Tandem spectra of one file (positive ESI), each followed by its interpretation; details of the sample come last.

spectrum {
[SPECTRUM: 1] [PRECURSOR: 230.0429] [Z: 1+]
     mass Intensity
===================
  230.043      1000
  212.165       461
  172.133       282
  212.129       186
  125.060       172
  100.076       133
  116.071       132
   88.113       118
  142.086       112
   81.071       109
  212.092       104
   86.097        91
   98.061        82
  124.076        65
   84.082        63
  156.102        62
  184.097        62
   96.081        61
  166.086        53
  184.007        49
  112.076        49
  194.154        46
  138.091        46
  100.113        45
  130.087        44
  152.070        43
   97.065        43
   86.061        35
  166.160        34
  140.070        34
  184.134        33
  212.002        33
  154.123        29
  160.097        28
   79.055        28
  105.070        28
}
Tentative composition C10H9NNaO4+. This ion alone may not settle the call. RT = 3.0 min

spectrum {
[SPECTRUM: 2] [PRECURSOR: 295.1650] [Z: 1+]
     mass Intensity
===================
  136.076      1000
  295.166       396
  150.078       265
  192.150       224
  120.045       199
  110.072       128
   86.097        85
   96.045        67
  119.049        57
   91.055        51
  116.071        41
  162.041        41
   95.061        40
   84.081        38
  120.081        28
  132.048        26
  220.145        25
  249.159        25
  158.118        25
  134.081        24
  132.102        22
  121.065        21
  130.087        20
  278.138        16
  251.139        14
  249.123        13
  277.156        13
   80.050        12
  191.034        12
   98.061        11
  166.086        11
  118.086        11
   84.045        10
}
[M+H]+ of C15H22N2O4; a weak lead is Ile-Tyr, CCC(C)C(N)C(=O)NC(Cc1ccc(O)cc1)C(=O)O or something close to it. Likely class: Carboxylic acids and derivatives. A better scan would help confirm this. (p = 0.68). RT = 2.9 min.
Possible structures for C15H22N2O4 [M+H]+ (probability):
  H-Leu-Tyr-OH, CC(C)CC(N)C(=O)NC(Cc1ccc(O)cc1)C(=O)O, p=0.30
  Ile-Tyr, CCC(C)C(N)C(=O)NC(Cc1ccc(O)cc1)C(=O)O, p=0.05
  H-Tyr-Leu-OH, CC(C)CC(NC(=O)C(N)Cc1ccc(O)cc1)C(=O)O, p=0.05
  none of these, p=0.60
Fragment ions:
  m/z 86.097 C5H12N+
  m/z 91.055 C7H7+
  m/z 96.045 C5H6NO+
  m/z 116.071 C5H10NO2+
  m/z 119.049 C8H7O+
  m/z 120.045 C7H6NO+
  m/z 136.076 C8H10NO+
  m/z 295.166 precursor

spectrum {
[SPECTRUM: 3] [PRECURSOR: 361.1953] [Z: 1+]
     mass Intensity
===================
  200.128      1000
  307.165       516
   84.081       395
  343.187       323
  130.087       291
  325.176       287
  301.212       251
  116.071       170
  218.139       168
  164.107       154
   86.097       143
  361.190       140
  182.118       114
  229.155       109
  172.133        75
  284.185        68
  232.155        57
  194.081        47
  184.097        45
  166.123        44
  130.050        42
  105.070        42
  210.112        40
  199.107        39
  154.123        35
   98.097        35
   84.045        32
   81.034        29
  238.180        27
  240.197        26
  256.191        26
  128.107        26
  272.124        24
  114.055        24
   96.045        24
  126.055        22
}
Likely formula C16H28N2O7 ([M+H]+, ion C16H29N2O7+). Likely class: Carboxylic acids and derivatives. A better scan would help confirm this. (p = 0.70). RT = 2.8 min.
Fragment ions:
  m/z 84.081 C5H10N+
  m/z 86.097 C5H12N+
  m/z 105.070 C8H9+
  m/z 116.071 C5H10NO2+
  m/z 130.050 C5H8NO3+
  m/z 130.087 C6H12NO2+
  m/z 164.107 C10H14NO+
  m/z 166.123 C10H16NO+
  m/z 172.133 C9H18NO2+
  m/z 182.118 C10H16NO2+
  m/z 184.097 C9H14NO3+
  m/z 194.081 C10H12NO3+
  m/z 200.128 C10H18NO3+
  m/z 218.139 C10H20NO4+
  m/z 229.155 C11H21N2O3+
  m/z 232.155 C11H22NO4+
  m/z 284.185 C15H26NO4+
  m/z 307.165 C16H23N2O4+
  m/z 325.176 C16H25N2O5+
  m/z 343.187 C16H27N2O6+

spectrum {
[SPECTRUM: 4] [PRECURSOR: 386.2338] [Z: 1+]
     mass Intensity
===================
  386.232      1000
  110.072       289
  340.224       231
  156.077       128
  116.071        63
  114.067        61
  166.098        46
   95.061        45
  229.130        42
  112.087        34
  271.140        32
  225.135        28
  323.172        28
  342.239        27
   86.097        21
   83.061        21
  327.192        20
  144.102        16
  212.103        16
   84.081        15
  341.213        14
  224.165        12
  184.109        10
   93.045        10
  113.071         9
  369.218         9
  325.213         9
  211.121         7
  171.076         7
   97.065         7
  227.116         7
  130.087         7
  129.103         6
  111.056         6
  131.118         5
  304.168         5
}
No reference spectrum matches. No formula scored well. Fragments with one fitting formula: 166.098 C8H12N3O+, 156.077 C6H10N3O2+, 144.102 C7H14NO2+, 116.071 C5H10NO2+, 95.061 C5H7N2+, 86.097 C5H12N+, 84.081 C5H10N+, 83.061 C4H7N2+. RT = 2.8 min

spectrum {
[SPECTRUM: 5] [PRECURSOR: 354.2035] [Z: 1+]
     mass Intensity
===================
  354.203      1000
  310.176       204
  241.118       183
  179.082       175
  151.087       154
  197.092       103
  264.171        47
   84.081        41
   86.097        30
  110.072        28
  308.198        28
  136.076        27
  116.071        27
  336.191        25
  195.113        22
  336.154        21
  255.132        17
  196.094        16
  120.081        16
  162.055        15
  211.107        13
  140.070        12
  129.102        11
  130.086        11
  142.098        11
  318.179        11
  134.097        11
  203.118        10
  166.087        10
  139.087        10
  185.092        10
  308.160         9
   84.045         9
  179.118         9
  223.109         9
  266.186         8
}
Tentative composition C17H28N3O5+. (p = 0.78). RT = 2.8 min.
Fragment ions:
  m/z 84.045 C4H6NO+
  m/z 84.081 C5H10N+
  m/z 86.097 C5H12N+
  m/z 110.072 C5H8N3+
  m/z 116.071 C5H10NO2+
  m/z 120.081 C8H10N+
  m/z 129.102 C6H13N2O+
  m/z 130.086 C6H12NO2+
  m/z 134.097 C9H12N+
  m/z 136.076 C8H10NO+
  m/z 139.087 C7H11N2O+
  m/z 140.070 C7H10NO2+
  m/z 142.098 C6H12N3O+
  m/z 151.087 C8H11N2O+
  m/z 162.055 C9H8NO2+
  m/z 166.087 C9H12NO2+
  m/z 179.082 C9H11N2O2+
  m/z 179.118 C10H15N2O+
  m/z 185.092 C8H13N2O3+
  m/z 195.113 C10H15N2O2+
  m/z 196.094 C5H14N3O5+
  m/z 197.092 C9H13N2O3+
  m/z 203.118 C12H15N2O+
  m/z 223.109 C11H15N2O3+
  m/z 241.118 C11H17N2O4+
  m/z 264.171 C14H22N3O2+
  m/z 308.160 C15H22N3O4+
  m/z 308.198 C16H26N3O3+
  m/z 310.176 C15H24N3O4+
  m/z 336.191 C17H26N3O4+
  m/z 354.203 precursor

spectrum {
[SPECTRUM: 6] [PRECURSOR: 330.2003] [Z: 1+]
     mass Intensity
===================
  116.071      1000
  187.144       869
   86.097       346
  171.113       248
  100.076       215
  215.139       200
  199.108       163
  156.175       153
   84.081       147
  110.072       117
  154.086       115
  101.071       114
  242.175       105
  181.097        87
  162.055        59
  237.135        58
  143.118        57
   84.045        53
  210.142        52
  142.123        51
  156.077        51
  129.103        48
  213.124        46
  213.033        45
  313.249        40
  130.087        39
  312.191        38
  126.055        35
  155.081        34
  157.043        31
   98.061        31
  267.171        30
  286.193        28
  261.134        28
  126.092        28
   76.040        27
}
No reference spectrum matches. No formula scored well. Fragments with one fitting formula: 116.071 C5H10NO2+, 101.071 C4H9N2O+, 100.076 C5H10NO+, 86.097 C5H12N+, 84.081 C5H10N+, 84.045 C4H6NO+. RT = 2.9 min

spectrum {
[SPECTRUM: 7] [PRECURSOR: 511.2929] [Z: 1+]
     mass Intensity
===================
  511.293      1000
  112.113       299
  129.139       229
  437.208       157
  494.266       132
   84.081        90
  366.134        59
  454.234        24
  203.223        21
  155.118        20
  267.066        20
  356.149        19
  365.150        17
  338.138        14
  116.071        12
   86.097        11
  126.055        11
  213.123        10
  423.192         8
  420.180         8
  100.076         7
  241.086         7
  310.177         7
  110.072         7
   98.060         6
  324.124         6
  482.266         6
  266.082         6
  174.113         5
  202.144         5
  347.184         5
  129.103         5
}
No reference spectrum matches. Ranked ion formulas (unconfirmed): C28H39N4O5+ (score 0.41, explains 98%); C27H44ClN2O5+ (score 0.09, explains 91%). Precursor loses NH3 to 494.266. Fragments with one fitting formula: 129.139 C7H17N2+, 112.113 C7H14N+, 84.081 C5H10N+. RT = 3.0 min

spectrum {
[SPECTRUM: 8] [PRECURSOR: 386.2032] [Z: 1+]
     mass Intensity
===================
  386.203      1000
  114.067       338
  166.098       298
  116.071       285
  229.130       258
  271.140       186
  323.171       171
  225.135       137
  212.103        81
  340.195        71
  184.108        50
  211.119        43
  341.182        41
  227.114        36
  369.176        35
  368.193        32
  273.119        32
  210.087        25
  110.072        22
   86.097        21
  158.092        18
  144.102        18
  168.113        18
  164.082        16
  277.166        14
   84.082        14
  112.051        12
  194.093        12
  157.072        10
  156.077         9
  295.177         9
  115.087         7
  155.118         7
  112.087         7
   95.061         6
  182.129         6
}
Likely formula C16H27N5O6 ([M+H]+, ion C16H28N5O6+). Likely class: Carboxylic acids and derivatives. (p = 0.84). RT = 2.9 min.
Fragment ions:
  m/z 84.082 C5H10N+
  m/z 86.097 C5H12N+
  m/z 110.072 C5H8N3+
  m/z 114.067 C4H8N3O+
  m/z 116.071 C5H10NO2+
  m/z 144.102 C7H14NO2+
  m/z 158.092 C6H12N3O2+
  m/z 164.082 C8H10N3O+
  m/z 166.098 C8H12N3O+
  m/z 168.113 C8H14N3O+
  m/z 184.108 C8H14N3O2+
  m/z 210.087 C9H12N3O3+
  m/z 211.119 C9H15N4O2+
  m/z 212.103 C9H14N3O3+
  m/z 227.114 C9H15N4O3+
  m/z 229.130 C9H17N4O3+
  m/z 271.140 C11H19N4O4+
  m/z 273.119 C10H17N4O5+
  m/z 323.171 C15H23N4O4+
  m/z 341.182 C15H25N4O5+
  m/z 368.193 C16H26N5O5+
  m/z 369.176 C16H25N4O6+
  m/z 386.203 precursor

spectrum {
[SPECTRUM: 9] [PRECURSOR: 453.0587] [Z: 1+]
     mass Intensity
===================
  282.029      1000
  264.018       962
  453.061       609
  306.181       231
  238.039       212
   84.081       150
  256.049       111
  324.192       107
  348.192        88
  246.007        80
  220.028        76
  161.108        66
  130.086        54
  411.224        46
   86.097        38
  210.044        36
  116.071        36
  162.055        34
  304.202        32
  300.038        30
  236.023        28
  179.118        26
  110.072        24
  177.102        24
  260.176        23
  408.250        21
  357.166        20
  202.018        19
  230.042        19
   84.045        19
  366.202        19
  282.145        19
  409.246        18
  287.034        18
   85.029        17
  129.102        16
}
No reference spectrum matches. Ranked ion formulas (unconfirmed): C18H17N2O10S+ (score 0.09, explains 78%). Fragments with one fitting formula: 161.108 C10H13N2+, 84.081 C5H10N+. RT = 2.8 min

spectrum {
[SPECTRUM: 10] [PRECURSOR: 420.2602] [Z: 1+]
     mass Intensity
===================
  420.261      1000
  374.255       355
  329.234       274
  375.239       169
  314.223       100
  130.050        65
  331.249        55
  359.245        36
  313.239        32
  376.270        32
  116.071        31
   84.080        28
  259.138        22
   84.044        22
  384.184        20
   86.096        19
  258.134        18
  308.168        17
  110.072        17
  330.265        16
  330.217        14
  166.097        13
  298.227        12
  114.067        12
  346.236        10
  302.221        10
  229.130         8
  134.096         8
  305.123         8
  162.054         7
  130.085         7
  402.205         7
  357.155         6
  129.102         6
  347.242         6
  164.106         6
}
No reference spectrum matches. Ranked ion formulas (unconfirmed): C20H38NO8+ (score 0.76, explains 78%). The first would be C20H37NO8 as [M+H]+. Under C20H38NO8+: fragments: 376.270 C19H38NO6+, 375.239 C19H35O7+, 374.255 C19H36NO6+, 359.245 C19H35O6+, 331.249 C18H35O5+, 330.265 C18H36NO4+, 329.234 C18H33O5+, 313.239 C18H33O4+, 258.134 C12H20NO5+, 130.050 C5H8NO3+, 116.071 C5H10NO2+, 86.096 C5H12N+, 84.080 C5H10N+, 84.044 C4H6NO+. Precursor loses CH3NO to 375.239, CH2O2 to 374.255. RT = 2.9 min

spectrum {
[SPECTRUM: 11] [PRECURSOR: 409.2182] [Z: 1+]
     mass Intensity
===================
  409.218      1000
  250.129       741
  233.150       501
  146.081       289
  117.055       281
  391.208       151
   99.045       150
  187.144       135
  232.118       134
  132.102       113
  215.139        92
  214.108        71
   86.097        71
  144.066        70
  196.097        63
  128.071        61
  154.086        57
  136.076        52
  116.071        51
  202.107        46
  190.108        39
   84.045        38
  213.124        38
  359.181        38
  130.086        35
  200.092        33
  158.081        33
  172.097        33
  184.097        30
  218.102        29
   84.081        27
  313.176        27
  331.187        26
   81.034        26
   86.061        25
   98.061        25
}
Likely formula C17H32N2O9 ([M+H]+, ion C17H33N2O9+). (p = 0.87). RT = 2.8 min.
Fragment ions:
  m/z 84.045 C4H6NO+
  m/z 86.097 C5H12N+
  m/z 99.045 C5H7O2+
  m/z 116.071 C5H10NO2+
  m/z 117.055 C5H9O3+
  m/z 128.071 C6H10NO2+
  m/z 130.086 C6H12NO2+
  m/z 132.102 C6H14NO2+
  m/z 136.076 C8H10NO+
  m/z 144.066 C6H10NO3+
  m/z 146.081 C6H12NO3+
  m/z 154.086 C8H12NO2+
  m/z 158.081 C7H12NO3+
  m/z 172.097 C8H14NO3+
  m/z 184.097 C9H14NO3+
  m/z 187.144 C9H19N2O2+
  m/z 190.108 C8H16NO4+
  m/z 196.097 C10H14NO3+
  m/z 200.092 C9H14NO4+
  m/z 202.107 C9H16NO4+
  m/z 213.124 C10H17N2O3+
  m/z 214.108 C10H16NO4+
  m/z 215.139 C10H19N2O3+
  m/z 232.118 C10H18NO5+
  m/z 233.150 C10H21N2O4+
  m/z 250.129 C10H20NO6+
  m/z 359.181 C16H27N2O7+
  m/z 391.208 C17H31N2O8+
  m/z 409.218 precursor

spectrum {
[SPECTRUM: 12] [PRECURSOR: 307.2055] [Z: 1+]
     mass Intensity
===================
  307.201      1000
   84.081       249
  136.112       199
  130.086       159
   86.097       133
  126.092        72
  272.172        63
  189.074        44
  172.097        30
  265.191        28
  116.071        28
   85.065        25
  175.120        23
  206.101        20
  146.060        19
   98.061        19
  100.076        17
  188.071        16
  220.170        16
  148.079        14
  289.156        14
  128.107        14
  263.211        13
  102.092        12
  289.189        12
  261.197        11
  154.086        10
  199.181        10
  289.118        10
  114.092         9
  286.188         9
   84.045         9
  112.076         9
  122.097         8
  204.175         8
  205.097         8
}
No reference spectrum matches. Ranked ion formulas (unconfirmed): C14H31N2O3S+ (score 0.11, explains 73%). Fragments with one fitting formula: 130.086 C6H12NO2+, 128.107 C7H14NO+, 116.071 C5H10NO2+, 100.076 C5H10NO+, 98.061 C5H8NO+, 86.097 C5H12N+, 85.065 C5H9O+, 84.081 C5H10N+. RT = 2.9 min

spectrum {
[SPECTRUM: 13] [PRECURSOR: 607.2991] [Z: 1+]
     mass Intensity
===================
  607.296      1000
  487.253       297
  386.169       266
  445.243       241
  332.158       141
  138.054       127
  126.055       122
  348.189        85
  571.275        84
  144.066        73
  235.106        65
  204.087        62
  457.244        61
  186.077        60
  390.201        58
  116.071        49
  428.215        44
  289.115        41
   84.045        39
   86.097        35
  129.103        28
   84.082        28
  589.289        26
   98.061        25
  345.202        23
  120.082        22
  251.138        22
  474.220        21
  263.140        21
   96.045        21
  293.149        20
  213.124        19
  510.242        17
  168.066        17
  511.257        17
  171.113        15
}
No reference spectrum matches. No formula scored well. Fragments with one fitting formula: 171.113 C8H15N2O2+, 168.066 C8H10NO3+, 144.066 C6H10NO3+, 129.103 C6H13N2O+, 126.055 C6H8NO2+, 120.082 C8H10N+, 116.071 C5H10NO2+, 98.061 C5H8NO+, 96.045 C5H6NO+, 86.097 C5H12N+, 84.082 C5H10N+, 84.045 C4H6NO+. RT = 2.9 min

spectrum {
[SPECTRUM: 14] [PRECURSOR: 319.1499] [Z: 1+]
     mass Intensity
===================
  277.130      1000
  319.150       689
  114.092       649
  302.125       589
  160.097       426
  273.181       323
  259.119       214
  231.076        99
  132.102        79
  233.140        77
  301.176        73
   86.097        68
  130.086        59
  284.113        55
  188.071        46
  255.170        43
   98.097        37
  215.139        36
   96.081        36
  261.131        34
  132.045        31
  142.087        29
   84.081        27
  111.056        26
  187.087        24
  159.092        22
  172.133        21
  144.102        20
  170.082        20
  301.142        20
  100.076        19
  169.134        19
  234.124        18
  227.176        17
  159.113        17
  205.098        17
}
Tentative composition C14H19N6O3+. A better scan would help confirm this. (p = 0.67). RT = 2.9 min.
Fragment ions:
  m/z 86.097 C5H12N+
  m/z 114.092 C6H12NO+
  m/z 130.086 C6H12NO2+
  m/z 132.102 C6H14NO2+
  m/z 160.097 C7H14NO3+
  m/z 188.071 C11H10NO2+
  m/z 231.076 C12H11N2O3+
  m/z 233.140 C12H17N4O+
  m/z 259.119 C13H15N4O2+
  m/z 277.130 C13H17N4O3+
  m/z 284.113 C14H14N5O2+
  m/z 302.125 C14H16N5O3+
  m/z 319.150 precursor

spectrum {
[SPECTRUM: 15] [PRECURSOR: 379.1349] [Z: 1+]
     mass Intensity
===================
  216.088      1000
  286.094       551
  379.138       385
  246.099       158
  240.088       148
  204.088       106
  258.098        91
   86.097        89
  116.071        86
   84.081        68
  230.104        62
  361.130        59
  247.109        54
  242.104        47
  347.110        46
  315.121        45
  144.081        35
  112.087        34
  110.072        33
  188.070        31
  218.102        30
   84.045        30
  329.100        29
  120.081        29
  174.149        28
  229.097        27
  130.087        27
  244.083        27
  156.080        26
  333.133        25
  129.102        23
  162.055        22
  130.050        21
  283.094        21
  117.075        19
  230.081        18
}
Likely formula C15H18N6O6 ([M+H]+, ion C15H19N6O6+). (p = 0.90). RT = 2.9 min.
Possible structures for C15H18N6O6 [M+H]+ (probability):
  COC(=O)NC(C(=O)O)C(O)Cc1c(C)nc2n(C)c3nc[nH]c3c(=O)n12 (in silico), p=0.22
  none of these, p=0.78
Fragment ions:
  m/z 84.081 C5H10N+
  m/z 86.097 C5H12N+
  m/z 116.071 C5H10NO2+
  m/z 216.088 C10H10N5O+
  m/z 247.109 C13H15N2O3+
  m/z 286.094 C13H12N5O3+
  m/z 315.121 C14H15N6O3+
  m/z 347.110 C14H15N6O5+
  m/z 379.138 precursor

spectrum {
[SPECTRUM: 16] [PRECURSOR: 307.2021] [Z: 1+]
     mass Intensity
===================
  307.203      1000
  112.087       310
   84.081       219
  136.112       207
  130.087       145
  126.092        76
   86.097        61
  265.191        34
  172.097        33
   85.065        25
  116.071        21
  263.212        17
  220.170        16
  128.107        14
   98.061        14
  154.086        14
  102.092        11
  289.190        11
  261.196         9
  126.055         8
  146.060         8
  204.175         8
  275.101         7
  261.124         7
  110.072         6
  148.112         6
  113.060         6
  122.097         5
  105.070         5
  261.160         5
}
Likely formula C17H26N2O3 ([M+H]+, ion C17H27N2O3+). (p = 0.98). RT = 2.9 min.
Possible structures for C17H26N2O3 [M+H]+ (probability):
  CC(=O)NC(CCCCNCCCc1ccccc1)C(=O)O (in silico), p=0.19
  none of these, p=0.81
Fragment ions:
  m/z 84.081 C5H10N+
  m/z 85.065 C5H9O+
  m/z 86.097 C5H12N+
  m/z 98.061 C5H8NO+
  m/z 116.071 C5H10NO2+
  m/z 126.092 C7H12NO+
  m/z 128.107 C7H14NO+
  m/z 130.087 C6H12NO2+
  m/z 136.112 C9H14N+
  m/z 154.086 C8H12NO2+
  m/z 172.097 C8H14NO3+
  m/z 220.170 C14H22NO+
  m/z 263.212 C16H27N2O+
  m/z 265.191 C15H25N2O2+
  m/z 307.203 precursor

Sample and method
Species: Mus musculus
Mass spectrometer: Q Exactive
Preparation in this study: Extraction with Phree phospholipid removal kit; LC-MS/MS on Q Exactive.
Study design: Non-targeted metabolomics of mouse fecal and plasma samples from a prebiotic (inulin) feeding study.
Treatment: inulin prebiotic
Material: feces
Extract: Phree phospholipid removal kit
Data set: Plasma and Fecal Samples
